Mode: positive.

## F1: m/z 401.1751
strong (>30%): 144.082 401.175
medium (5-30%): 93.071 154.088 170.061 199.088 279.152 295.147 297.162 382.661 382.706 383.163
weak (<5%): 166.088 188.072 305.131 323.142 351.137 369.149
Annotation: Fragments with one fitting formula: 144.082 C10H10N+, 93.071 C7H9+. Tentative formulas, best first: C18H29N2O6S+ 0.37; C21H26ClN4O2+ 0.14. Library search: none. RT 7.3 min.

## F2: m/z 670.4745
strong (>30%): 119.087 [C9H11+]
medium (5-30%): 57.071 [C4H9+] 60.046 69.035 [C4H5O+] 71.087 [C5H11+] 81.071 [C6H9+] 83.087 [C6H11+] 85.103 [C6H13+] 95.087 [C7H11+] 107.087 [C8H11+] 111.045 [C6H7O2+] 129.056 [C6H9O3+] 135.082 [C9H11O+] 239.238 [C16H31O+] 385.298 [C22H41O5+] 501.362 [C31H49O5+ (loss of C9H15NO2)] 519.374 653.447 [C40H61O7+ (loss of NH3)]
Annotation: C40H64NO7+; most likely C40H60O7 as [M+NH4]+. No structure assigned. RT 7.2 min.

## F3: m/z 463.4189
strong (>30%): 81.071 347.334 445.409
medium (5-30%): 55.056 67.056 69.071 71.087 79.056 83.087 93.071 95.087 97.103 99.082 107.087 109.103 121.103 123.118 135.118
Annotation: Precursor loses H2O to 445.409. Tentative formulas, best first: C30H55O3+ 0.85. Top candidate: [M+H]+ of C30H54O3. Under C30H55O3+: fragments: 445.409 C30H53O2+, 347.334 C24H43O+, 135.118 C10H15+, 123.118 C9H15+, 109.103 C8H13+, 107.087 C8H11+, 99.082 C6H11O+, 97.103 C7H13+, 95.087 C7H11+, 93.071 C7H9+, 83.087 C6H11+, 81.071 C6H9+, 79.056 C6H7+, 71.087 C5H11+, 69.071 C5H9+, 67.056 C5H7+, 55.056 C4H7+. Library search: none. RT 7.4 min.

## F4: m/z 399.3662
strong (>30%): 97.066 [C6H9O+] 109.066 [C7H9O+] 399.366 [precursor]
medium (5-30%): 81.071 [C6H9+] 83.051 [C5H7O+] 95.087 [C7H11+] 97.103 [C7H13+] 123.082 [C8H11O+] 381.357
weak (<5%): 57.071 [C4H9+] 69.071 [C5H9+] 71.087 83.087 107.087 [C8H11+] 109.103 [C8H13+] 121.102 133.102 159.118 [C12H15+]
Annotation: [M+H]+ of C28H46O; best candidate, uncertain: campest-4-en-3-one, CC(C)C(C)CCC(C)C1CCC2C3CCC4=CC(=O)CCC4(C)C3CCC12C. RT 7.8 min.
Possible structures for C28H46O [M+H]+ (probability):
  campest-4-en-3-one, CC(C)C(C)CCC(C)C1CCC2C3CCC4=CC(=O)CCC4(C)C3CCC12C: 0.70
  CCC(C)CCCC(C)C1CCC2C3CCC4=CC(=O)CCC4(C)C3CCC12C: 0.03
  not listed: 0.27

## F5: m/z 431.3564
strong (>30%): 151.077 [C9H11O2+] 167.072 [C9H11O3+] 431.356 [precursor]
medium (5-30%): 57.071 [C4H9+] 69.071 [C5H9+] 71.087 [C5H11+] 81.071 [C6H9+] 83.087 [C6H11+] 85.103 [C6H13+] 95.087 [C7H11+] 137.061 [C8H9O2+] 165.056 [C9H9O3+] 165.093 [C10H13O2+] 179.072 [C10H11O3+] 189.093 [C12H13O2+] 193.088 [C11H13O3+] 203.109 [C13H15O2+] 207.104 [C12H15O3+]
Annotation: C28H47O3+; most likely C28H46O3 as [M+H]+. No structure assigned. Class: Prenol lipids. RT 7.5 min.
Possible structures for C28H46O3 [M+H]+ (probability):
  CC(=CCC1=C(O)C(C)=C(C)C(=O)C1=O)CCCC(C)CCCC(C)CCCC(C)C: 0.25
  CC1=C(C)C2=C(CCC(C)(CCCC(C)CCCC(C)CCCC(C)C)O2)C(=O)C1=O: 0.19
  2-hexadecyl-2,7,8-trimethyl-3,4-dihydrochromene-5,6-dione, CCCCCCCCCCCCCCCCC1(C)CCC2=C(O1)C(C)=C(C)C(=O)C2=O: 0.03
  not listed: 0.53

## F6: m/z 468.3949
strong (>30%): 89.061 133.087 283.178 [C12H27O7+ (loss of C12H27N)]
medium (5-30%): 57.071 [C4H9+] 71.087 [C5H11+] 95.087 [C7H11+] 107.087 [C8H11+] 109.102 [C8H13+] 121.103 177.114 408.373 451.367 [C24H51O7+ (loss of NH3)] 468.391 [precursor]
weak (<5%): 93.072 [C7H9+] 135.119 189.166 191.181 239.151
Annotation: Tentatively Hexaethylene glycol monododecyl ether, CCCCCCCCCCCCOCCOCCOCCOCCOCCOCCO or a related isomer (C24H50O7, [M+NH4]+). Class: Organooxygen compounds. RT 7.6 min.
Possible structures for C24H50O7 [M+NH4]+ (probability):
  Hexaethylene glycol monododecyl ether, CCCCCCCCCCCCOCCOCCOCCOCCOCCOCCO: 0.65
  not listed: 0.35

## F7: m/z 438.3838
strong (>30%): 89.061 133.087 239.151 [C10H23O6+ (loss of C13H29N)]
medium (5-30%): 95.087 [C7H11+] 421.354 [C23H49O6+ (loss of NH3)]
weak (<5%): 57.071 65.940 73.990 92.004 177.114 220.821 348.279 385.969
Annotation: Best ion formula, uncertain: C23H52NO6+. A better scan would help confirm this. RT 7.0 min.
Possible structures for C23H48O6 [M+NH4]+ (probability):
  2-[2-[2-[2-(2-tridecoxyethoxy)ethoxy]ethoxy]ethoxy]ethanol, CCCCCCCCCCCCCOCCOCCOCCOCCOCCO: 0.12
  CCCCCCCCCCCC(C)OCCOCCOCCOCCOCCO (in silico): 0.03
  not listed: 0.85

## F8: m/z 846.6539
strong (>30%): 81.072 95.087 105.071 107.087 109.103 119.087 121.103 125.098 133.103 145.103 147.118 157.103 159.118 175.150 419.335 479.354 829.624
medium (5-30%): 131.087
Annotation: Precursor loses NH3 to 829.624. Fragments with one fitting formula: 159.118 C12H15+, 157.103 C12H13+, 147.118 C11H15+, 133.103 C10H13+, 131.087 C10H11+, 125.098 C8H13O+, 119.087 C9H11+, 109.103 C8H13+, 107.087 C8H11+, 105.071 C8H9+, 95.087 C7H11+, 81.072 C6H9+. Formula: undetermined. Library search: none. RT 7.5 min.

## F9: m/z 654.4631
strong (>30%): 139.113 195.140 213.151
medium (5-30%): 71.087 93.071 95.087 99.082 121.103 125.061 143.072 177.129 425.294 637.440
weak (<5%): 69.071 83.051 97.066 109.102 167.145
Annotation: Fragments with one fitting formula: 99.082 C6H11O+, 95.087 C7H11+, 93.071 C7H9+, 71.087 C5H11+. Tentative formulas, best first: C42H60N3O3+ 0.15; C36H64NO9+ 0.10. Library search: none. RT 7.0 min.

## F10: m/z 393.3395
strong (>30%): 127.040 [C6H7O3+] 393.340 [precursor]
medium (5-30%): 57.071 [C4H9+] 71.087 [C5H11+] 85.103 [C6H13+] 109.030 [C6H5O2+] 115.040 [C5H7O3+] 141.056 [C7H9O3+] 169.088 [C9H13O3+] 183.103 [C10H15O3+] 197.119 [C11H17O3+ (loss of C14H28)] 211.134 [C12H19O3+ (loss of C13H26)] 225.150 [C13H21O3+ (loss of C12H24)] 239.166 [C14H23O3+ (loss of C11H22)] 253.181 [C15H25O3+ (loss of C10H20)] 267.197 [C16H27O3+ (loss of C9H18)] 281.214 [C17H29O3+ (loss of C8H16)]
weak (<5%): 81.035 [C5H5O+]
Annotation: Best ion formula, uncertain: C25H45O3+. A better scan would help confirm this. RT 7.2 min.

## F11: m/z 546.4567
strong (>30%): 217.161 [C15H21O+] 277.182 [C17H25O3+] 405.356 423.366 465.378 [C32H49O2+ (loss of C2H11NO2)]
medium (5-30%): 95.087 [C7H11+] 109.103 [C8H13+] 121.103 133.103 [C10H13+] 159.118 [C12H15+] 161.134 [C12H17+] 177.165 [C13H21+] 189.165 [C14H21+] 191.181 [C14H23+] 199.149 [C15H19+] 483.388 [C32H51O3+ (loss of C2H9NO)] 528.446 [C34H58NO3+ (loss of H2O)] 546.458 [precursor]
Annotation: Composition C34H60NO4+; not identified further. RT 7.2 min.

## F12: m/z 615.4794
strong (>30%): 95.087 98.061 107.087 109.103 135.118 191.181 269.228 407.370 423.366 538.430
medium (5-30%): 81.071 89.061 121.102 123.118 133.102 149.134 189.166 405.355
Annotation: Fragments with one fitting formula: 149.134 C11H17+, 135.118 C10H15+, 133.102 C10H13+, 123.118 C9H15+, 109.103 C8H13+, 107.087 C8H11+, 98.061 C5H8NO+, 95.087 C7H11+, 89.061 C4H9O2+, 81.071 C6H9+. Commonly read as 89.061 (polyethylene glycol unit), though other structures fit. Tentative formulas, best first: C37H63N2O5+ 0.08. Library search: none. RT 7.6 min.

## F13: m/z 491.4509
strong (>30%): 375.366 [C26H47O+ (loss of C6H12O2)] 473.440 [C32H57O2+ (loss of H2O)]
medium (5-30%): 55.056 [C4H7+] 67.056 [C5H7+] 69.071 [C5H9+] 71.087 [C5H11+] 79.056 [C6H7+] 81.071 [C6H9+] 83.087 [C6H11+] 93.071 [C7H9+] 95.087 [C7H11+] 97.103 [C7H13+] 99.082 [C6H11O+] 107.087 [C8H11+] 109.102 [C8H13+] 121.102 135.118 [C10H15+] 149.134 [C11H17+]
Annotation: Tentatively the lipid FA 32:3;O (C32H58O3, [M+H]+). RT 7.7 min.

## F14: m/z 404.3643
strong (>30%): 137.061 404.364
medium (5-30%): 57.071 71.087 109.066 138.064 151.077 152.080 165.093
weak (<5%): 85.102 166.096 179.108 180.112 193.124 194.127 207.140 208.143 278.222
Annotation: Best ion formula, uncertain: C27H47O2+. The selected precursor is its M+1 isotope peak. RT 7.5 min.

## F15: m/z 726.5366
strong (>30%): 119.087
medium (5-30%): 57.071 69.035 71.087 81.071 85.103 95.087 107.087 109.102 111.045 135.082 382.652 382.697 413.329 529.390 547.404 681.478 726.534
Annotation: Precursor loses C2H7N to 681.478. Fragments with one fitting formula: 119.087 C9H11+, 109.102 C8H13+, 107.087 C8H11+, 95.087 C7H11+, 85.103 C6H13+, 81.071 C6H9+, 71.087 C5H11+, 69.035 C4H5O+, 57.071 C4H9+. Formula: undetermined. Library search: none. RT 7.5 min.

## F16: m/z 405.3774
strong (>30%): 405.377 [precursor]
medium (5-30%): 57.071 [C4H9+] 67.056 [C5H7+] 71.087 [C5H11+] 93.071 [C7H9+] 95.087 [C7H11+] 111.082 [C7H11O+] 139.077 [C8H11O2+] 153.092 [C9H13O2+] 167.108 [C10H15O2+] 181.124 [C11H17O2+] 195.140 [C12H19O2+]
weak (<5%): 85.103 [C6H13+] 107.087 [C8H11+] 109.103 [C8H13+] 127.077 [C7H11O2+] 209.155 [C13H21O2+ (loss of C14H28)] 223.172 [C14H23O2+ (loss of C13H26)]
Annotation: Best ion formula, uncertain: C27H49O2+. A better scan would help confirm this. RT 7.5 min.

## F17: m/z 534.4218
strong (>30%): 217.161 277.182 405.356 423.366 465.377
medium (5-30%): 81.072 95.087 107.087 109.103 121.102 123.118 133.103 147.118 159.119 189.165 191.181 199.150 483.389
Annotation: Fragments with one fitting formula: 159.119 C12H15+, 147.118 C11H15+, 123.118 C9H15+, 109.103 C8H13+, 107.087 C8H11+, 95.087 C7H11+, 81.072 C6H9+. Tentative formulas, best first: C29H60NO5S+ 0.09. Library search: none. RT 7.2 min.

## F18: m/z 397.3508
strong (>30%): 397.350 [precursor]
medium (5-30%): 69.071 [C5H9+] 71.087 [C5H11+] 81.071 [C6H9+] 83.087 [C6H11+] 93.072 [C7H9+] 95.087 [C7H11+] 97.103 [C7H13+] 107.087 [C8H11+] 109.103 [C8H13+] 135.118 [C10H15+] 161.098 [C11H13O+] 163.150 [C12H19+] 175.113 [C12H15O+] 261.260 [C19H33+ (loss of C9H12O)]
weak (<5%): 57.071 [C4H9+] 121.102 147.118 [C11H15+]
Annotation: C28H45O+; most likely C28H44O as [M+H]+. No structure assigned. Class: Steroids and steroid derivatives. RT 7.6 min.
Possible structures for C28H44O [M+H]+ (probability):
  campesta-3,5-dien-7-one, CC(C)C(C)CCC(C)C1CCC2C3C(=O)C=C4C=CCCC4(C)C3CCC12C: 0.10
  not listed: 0.90

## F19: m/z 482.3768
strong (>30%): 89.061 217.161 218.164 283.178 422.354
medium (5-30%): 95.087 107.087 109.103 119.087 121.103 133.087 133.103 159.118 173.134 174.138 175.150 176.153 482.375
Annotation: Precursor loses C2H4O2 to 422.354. Fragments with one fitting formula: 159.118 C12H15+, 133.103 C10H13+, 119.087 C9H11+, 109.103 C8H13+, 107.087 C8H11+, 95.087 C7H11+, 89.061 C4H9O2+. Commonly read as 89.061 (polyethylene glycol unit), though other structures fit. Formula: undetermined. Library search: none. RT 7.0 min.

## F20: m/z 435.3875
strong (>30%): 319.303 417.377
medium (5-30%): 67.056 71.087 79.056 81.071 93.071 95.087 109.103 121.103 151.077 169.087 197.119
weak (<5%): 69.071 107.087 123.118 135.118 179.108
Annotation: Precursor loses H2O to 417.377. Tentative formulas, best first: C28H51O3+ 0.88. Top candidate: [M+H]+ of C28H50O3. Under C28H51O3+: main product ions: 417.377 C28H49O2+, 319.303 C22H39O+, 197.119 C11H17O3+, 179.108 C11H15O2+, 169.087 C9H13O3+, 151.077 C9H11O2+, 109.103 C8H13+, 95.087 C7H11+, 93.071 C7H9+, 81.071 C6H9+, 79.056 C6H7+, 71.087 C5H11+, 67.056 C5H7+. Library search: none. RT 7.0 min.

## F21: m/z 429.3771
strong (>30%): 429.377 [precursor]
medium (5-30%): 69.071 [C5H9+] 81.071 [C6H9+] 95.087 [C7H11+] 97.103 [C7H13+] 107.087 [C8H11+] 109.102 [C8H13+] 175.114 [C12H15O+] 393.355 [C29H45+ (loss of 2 H2O)] 411.366 [C29H47O+ (loss of H2O)]
weak (<5%): 57.071 [C4H9+] 71.087 [C5H11+] 93.071 [C7H9+] 123.118 [C9H15+] 135.118 [C10H15+] 147.118 [C11H15+] 157.103 [C12H13+] 159.119
Annotation: Tentatively CCC(CCC(C)C1CCC2C3C(=O)C=C4CC(O)CCC4(C)C3CCC12C)C(C)C or a related isomer (C29H48O2, [M+H]+). Class: Steroids and steroid derivatives. RT 7.1 min.
Possible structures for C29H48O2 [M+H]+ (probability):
  CCC(CCC(C)C1CCC2C3C(=O)C=C4CC(O)CCC4(C)C3CCC12C)C(C)C: 0.46
  Stigmastane-3,6-dione, CCC(CCC(C)C1CCC2C3CC(=O)C4CC(=O)CCC4(C)C3CCC12C)C(C)C: 0.08
  CCC(CCC(C)C1CCC2C3C(C=O)=C4CC(O)CCC4(C)C3CCC12C)C(C)C: 0.04
  CCC(CCC(C)C1CCC2C3C(=O)C(=O)C4CCCCC4(C)C3CCC12C)C(C)C: 0.03
  not listed: 0.39

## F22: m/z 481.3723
strong (>30%): 217.161 [C15H21O+] 421.350 [C30H45O+ (loss of C2H4O2)] 481.373 [precursor]
medium (5-30%): 81.071 [C6H9+] 95.087 [C7H11+] 97.066 [C6H9O+] 107.087 [C8H11+] 109.103 [C8H13+] 119.087 [C9H11+] 121.103 133.103 [C10H13+] 135.118 [C10H15+] 159.119 [C12H15+] 161.134 [C12H17+] 173.134 [C13H17+] 175.150 [C13H19+] 189.166 [C14H21+] 403.339 [C30H43+ (loss of C2H6O3)]
Annotation: Composition C32H49O3+; not identified further. A better scan would help confirm this. RT 7.0 min.

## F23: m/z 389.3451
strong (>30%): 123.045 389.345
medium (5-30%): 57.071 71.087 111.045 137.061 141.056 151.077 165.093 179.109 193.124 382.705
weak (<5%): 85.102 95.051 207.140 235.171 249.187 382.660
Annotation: Fragments with one fitting formula: 111.045 C6H7O2+, 71.087 C5H11+, 57.071 C4H9+. Formula: undetermined. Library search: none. RT 7.4 min.

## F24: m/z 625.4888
strong (>30%): 111.046 [C6H7O2+] 181.124 [C11H17O2+] 301.183 [C19H25O3+]
medium (5-30%): 69.071 [C5H9+] 95.087 [C7H11+] 107.087 [C8H11+] 125.061 [C7H9O2+] 135.118 [C10H15+] 145.103 [C11H13+] 163.113 [C11H15O+] 177.130 [C12H17O+] 183.140 [C11H19O2+] 231.104 [C14H15O3+] 273.187 [C18H25O2+] 319.193 [C19H27O4+] 347.190 [C20H27O5+] 607.478 [C40H63O4+ (loss of H2O)] 625.492 [precursor]
Annotation: Best ion formula, uncertain: C40H65O5+. RT 7.5 min.

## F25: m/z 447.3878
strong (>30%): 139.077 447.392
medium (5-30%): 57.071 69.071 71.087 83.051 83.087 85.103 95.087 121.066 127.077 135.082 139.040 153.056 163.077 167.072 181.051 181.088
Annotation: Fragments with one fitting formula: 121.066 C8H9O+, 95.087 C7H11+, 85.103 C6H13+, 83.087 C6H11+, 83.051 C5H7O+, 71.087 C5H11+, 69.071 C5H9+, 57.071 C4H9+. Formula: undetermined. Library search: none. RT 7.2 min.

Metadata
Species: Tabernaemontana crassa
Mass spectrometer: Q Exactive
Extract: ethyl acetate (100%)
Material: leaves
Method: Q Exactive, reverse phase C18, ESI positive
Study: sdiv ecometabolomics toydataset
